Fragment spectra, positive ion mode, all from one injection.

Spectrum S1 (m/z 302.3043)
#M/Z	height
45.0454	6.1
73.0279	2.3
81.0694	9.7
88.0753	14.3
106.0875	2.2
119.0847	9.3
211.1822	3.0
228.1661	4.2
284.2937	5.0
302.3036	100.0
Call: Composition C18H40NO2+; not identified further. Confidence 0.99.
Fragment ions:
- 73.0279 C3H5O2+
- 81.0694 C6H9+
- 88.0753 C4H10NO+
- 284.2937 C18H38NO+ (loss of H2O)
- 302.3036 precursor
Chance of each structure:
- stearic acid, CCCCCCCCCCCCCCCCCC(=O)O as [M+NH4]+: 0.30
- 1-hydroxyoctadecan-3-one, CCCCCCCCCCCCCCCC(=O)CCO as [M+NH4]+: 0.06
- 2,2'-(Tetradecylimino)diethanol, CCCCCCCCCCCCCCN(CCO)CCO as [M+H]+: 0.03
- not listed: 0.61

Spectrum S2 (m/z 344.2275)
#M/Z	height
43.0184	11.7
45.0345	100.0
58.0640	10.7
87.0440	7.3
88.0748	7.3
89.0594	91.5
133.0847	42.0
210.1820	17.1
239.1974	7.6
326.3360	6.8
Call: Likely heptaethylene glycol, OCCOCCOCCOCCOCCOCCOCCO (C14H30O8, [M+NH4]+). Likely class: Organooxygen compounds. Confidence 0.86.
Fragment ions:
- 43.0184 C2H3O+
- 45.0345 C2H5O+
- 87.0440 C4H7O2+
- 89.0594 C4H9O2+
- 133.0847 C6H13O3+
Chance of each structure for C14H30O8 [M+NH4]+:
- heptaethylene glycol, OCCOCCOCCOCCOCCOCCOCCO: 0.86
- not listed: 0.14

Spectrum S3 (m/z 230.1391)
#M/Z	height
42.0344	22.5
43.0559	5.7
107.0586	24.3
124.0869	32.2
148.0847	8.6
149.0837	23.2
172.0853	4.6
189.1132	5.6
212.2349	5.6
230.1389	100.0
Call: Tentative composition C12H16N5+. This spectrum alone may not be enough to confirm it.

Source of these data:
Species: Homo sapiens
MS platform: 6545 Q-TOF LC/MS
Project: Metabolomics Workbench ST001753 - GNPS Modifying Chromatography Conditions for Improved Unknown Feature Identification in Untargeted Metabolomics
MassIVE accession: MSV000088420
